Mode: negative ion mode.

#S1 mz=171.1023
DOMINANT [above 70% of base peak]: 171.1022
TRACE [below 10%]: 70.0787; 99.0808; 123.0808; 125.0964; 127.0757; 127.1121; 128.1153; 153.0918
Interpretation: Best ion formula, uncertain: C9H15O3-. The call may need more than this one scan. Collision energy 27.5.

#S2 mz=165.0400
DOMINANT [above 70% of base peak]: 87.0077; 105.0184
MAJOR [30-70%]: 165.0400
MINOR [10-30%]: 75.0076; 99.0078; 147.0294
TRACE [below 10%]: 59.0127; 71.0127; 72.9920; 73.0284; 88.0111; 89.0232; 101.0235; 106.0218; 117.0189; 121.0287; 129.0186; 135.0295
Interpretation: Best ion formula, uncertain: C5H9O6-. The call may need more than this one scan. Collision energy 27.5.

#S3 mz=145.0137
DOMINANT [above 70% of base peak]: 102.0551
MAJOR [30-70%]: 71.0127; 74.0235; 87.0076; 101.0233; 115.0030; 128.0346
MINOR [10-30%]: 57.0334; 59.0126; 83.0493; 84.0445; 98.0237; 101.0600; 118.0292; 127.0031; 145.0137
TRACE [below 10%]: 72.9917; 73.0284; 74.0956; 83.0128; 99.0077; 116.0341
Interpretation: Best ion formula, uncertain: C5H5O5-. The call may need more than this one scan. Collision energy 27.5.

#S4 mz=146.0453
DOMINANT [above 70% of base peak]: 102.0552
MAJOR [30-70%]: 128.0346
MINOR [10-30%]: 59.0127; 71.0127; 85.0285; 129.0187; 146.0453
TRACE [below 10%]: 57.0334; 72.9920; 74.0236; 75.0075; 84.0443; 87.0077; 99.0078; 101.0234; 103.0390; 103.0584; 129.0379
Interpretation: Losses from the precursor: NH3 to 129.0187, H2O to 128.0346, CO2 to 102.0552, C2H5NO2 to 71.0127. No confident formula. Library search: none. Collision energy 27.5.

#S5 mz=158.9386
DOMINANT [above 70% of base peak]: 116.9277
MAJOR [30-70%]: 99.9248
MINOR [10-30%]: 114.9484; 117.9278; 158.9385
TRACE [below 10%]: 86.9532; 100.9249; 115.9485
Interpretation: Likely inorganic or metal-containing ion. Collision energy 27.5.

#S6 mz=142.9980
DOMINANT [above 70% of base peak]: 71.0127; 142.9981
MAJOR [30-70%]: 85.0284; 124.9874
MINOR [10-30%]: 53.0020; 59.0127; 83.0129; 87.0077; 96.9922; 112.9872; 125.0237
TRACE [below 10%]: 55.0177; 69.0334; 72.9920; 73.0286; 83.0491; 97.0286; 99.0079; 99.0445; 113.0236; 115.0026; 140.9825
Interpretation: Best ion formula, uncertain: C5H3O5-. The call may need more than this one scan. Collision energy 27.5.

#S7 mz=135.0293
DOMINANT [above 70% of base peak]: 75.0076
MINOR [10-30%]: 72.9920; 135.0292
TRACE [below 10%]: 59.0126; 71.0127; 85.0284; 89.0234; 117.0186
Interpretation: Ion formula C4H7O5-; adduct and structure open. Collision energy 27.5.

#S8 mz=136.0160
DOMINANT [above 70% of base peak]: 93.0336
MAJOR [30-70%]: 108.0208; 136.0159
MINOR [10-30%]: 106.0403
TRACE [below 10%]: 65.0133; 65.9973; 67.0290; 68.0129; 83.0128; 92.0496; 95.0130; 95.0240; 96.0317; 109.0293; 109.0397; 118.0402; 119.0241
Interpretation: Losses from the precursor: CO to 108.0208. Low-mass fragments fit 108.0208 C4H2N3O-. No confident formula. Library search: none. Collision energy 27.5.

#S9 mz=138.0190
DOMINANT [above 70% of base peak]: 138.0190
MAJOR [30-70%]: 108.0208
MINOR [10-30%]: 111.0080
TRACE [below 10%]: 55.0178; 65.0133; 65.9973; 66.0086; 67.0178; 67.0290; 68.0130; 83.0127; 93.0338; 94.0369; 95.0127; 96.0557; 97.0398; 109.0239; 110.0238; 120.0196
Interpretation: Losses from the precursor: HCN to 111.0080. Low-mass fragments fit 108.0208 C4H2N3O-. No confident formula. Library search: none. Collision energy 27.5.

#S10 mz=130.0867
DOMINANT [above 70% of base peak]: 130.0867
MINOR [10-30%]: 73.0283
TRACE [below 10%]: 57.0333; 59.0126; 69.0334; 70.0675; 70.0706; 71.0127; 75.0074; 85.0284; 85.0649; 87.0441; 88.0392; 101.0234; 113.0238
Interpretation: Losses from the precursor: C3H6 to 88.0392, C2H7N to 85.0284, C3H9N to 71.0127. No confident formula. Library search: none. Collision energy 27.5.

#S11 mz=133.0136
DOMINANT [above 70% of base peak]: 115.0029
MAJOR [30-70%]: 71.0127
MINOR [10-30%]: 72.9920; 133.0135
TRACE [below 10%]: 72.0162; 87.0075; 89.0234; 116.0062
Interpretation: Losses from the precursor: H2O to 115.0029, C2H4O2 to 72.9920. No confident formula. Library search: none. Collision energy 27.5.

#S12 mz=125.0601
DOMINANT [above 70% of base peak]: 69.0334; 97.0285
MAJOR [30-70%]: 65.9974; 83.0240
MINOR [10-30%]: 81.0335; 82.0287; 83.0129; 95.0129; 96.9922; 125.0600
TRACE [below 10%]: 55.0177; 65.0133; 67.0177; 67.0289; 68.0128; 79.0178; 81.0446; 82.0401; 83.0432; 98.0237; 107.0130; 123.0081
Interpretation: Losses from the precursor: C2H4 to 97.0285, C3H6 to 83.0129. No confident formula. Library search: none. Collision energy 27.5.

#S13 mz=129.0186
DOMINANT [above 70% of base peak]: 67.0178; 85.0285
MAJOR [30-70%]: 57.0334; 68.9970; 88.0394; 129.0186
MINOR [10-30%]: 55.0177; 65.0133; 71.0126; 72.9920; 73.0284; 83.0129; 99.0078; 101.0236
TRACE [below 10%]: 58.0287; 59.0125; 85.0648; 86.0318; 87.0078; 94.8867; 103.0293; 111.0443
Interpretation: Losses from the precursor: CO2 to 85.0285, CH2O2 to 83.0129, C2H4O2 to 68.9970, C2H2O3 to 55.0177. No confident formula. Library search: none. Collision energy 27.5.

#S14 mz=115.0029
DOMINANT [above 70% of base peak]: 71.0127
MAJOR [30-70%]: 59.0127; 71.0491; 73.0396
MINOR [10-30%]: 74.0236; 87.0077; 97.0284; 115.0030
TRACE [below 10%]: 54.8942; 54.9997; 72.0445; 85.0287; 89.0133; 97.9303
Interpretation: Losses from the precursor: CO to 87.0077, CO2 to 71.0127. No confident formula. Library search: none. Collision energy 27.5.

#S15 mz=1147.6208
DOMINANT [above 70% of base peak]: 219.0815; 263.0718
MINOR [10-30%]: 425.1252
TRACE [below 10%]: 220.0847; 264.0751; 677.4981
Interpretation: Best ion formula, uncertain: C64H91O18-. Collision energy 27.5.
Annotated peaks: 425.1252 C23H21O8- | 263.0718 C17H11O3- | 219.0815 C16H11O-

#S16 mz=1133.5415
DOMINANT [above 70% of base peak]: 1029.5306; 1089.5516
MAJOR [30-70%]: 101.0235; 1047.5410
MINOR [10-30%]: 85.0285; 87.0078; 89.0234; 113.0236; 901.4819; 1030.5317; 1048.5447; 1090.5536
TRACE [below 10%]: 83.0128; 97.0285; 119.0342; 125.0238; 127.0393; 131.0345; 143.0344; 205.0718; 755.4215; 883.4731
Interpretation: Losses from the precursor: CO2 to 1089.5516, C3H2O3 to 1047.5410. No confident formula. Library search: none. Collision energy 27.5.

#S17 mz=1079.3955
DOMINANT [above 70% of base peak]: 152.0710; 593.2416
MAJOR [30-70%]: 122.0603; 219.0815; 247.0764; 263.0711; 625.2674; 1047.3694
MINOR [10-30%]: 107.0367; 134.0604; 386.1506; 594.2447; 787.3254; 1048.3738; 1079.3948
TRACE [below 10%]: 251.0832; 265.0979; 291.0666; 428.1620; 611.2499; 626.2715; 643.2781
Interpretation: Losses from the precursor: CH4O to 1047.3694. Low-mass fragments fit 107.0367 C4H3N4-. No confident formula. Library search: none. Collision energy 27.5.

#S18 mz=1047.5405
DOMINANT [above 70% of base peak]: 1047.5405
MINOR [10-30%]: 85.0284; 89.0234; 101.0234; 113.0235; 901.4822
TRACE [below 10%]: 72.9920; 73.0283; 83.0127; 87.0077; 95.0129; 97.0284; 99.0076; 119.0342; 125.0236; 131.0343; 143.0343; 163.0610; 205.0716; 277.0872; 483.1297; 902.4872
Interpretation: Ion C51H83O22-, likely [M-H]- of C51H84O22; structure open. Collision energy 27.5.

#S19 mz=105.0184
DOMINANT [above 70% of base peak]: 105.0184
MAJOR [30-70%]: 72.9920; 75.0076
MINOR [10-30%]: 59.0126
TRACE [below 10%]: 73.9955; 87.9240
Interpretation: Losses from the precursor: CH2O to 75.0076, CH4O to 72.9920, CH2O2 to 59.0126. No confident formula. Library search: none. Collision energy 27.5.

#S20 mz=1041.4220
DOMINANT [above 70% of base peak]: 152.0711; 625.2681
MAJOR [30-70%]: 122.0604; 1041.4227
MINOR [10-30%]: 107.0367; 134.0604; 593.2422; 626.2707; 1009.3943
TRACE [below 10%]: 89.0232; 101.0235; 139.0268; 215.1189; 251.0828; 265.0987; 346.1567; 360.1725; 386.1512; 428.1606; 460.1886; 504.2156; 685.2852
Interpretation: Best ion formula, uncertain: C50H65N4O20-. Collision energy 27.5.
Candidates for C50H66N4O20 [M-H]-, with the chance of each: C=CC1=C(C)C(CC2=NC(=C3c4[nH]c(Cc5[nH]c(C=O)c(C)c5CCO)c(C)c4C(=O)C3C(=O)OC)C(CCC(=O)OCC3OC(OCC4OC(OCC(O)CO)C(O)C(O)C4O)C(O)C(O)C3O)C2C)NC1=O, p=18% | none of these, p=82%
Annotated peaks: 1041.4227 C50H65N4O20- (precursor) | 1009.3943 C49H61N4O19- | 685.2852 C31H45N2O15- | 504.2156 C28H30N3O6- | 460.1886 C26H26N3O5- | 386.1512 C23H20N3O3- | 360.1725 C22H22N3O2- | 346.1567 C21H20N3O2- | 265.0987 C16H13N2O2- | 251.0828 C15H11N2O2- | 215.1189 C13H15N2O- | 139.0268 C4H3N4O2- | 134.0604 C6H6N4-• | 122.0604 C5H6N4-• | 107.0367 C4H3N4-

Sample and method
Organism listed for the study: Musa balbisiana
Acquired on: Q Exactive
Project: Reference metabolome of Musa balbisiana, several tissues, redundant spectra removed
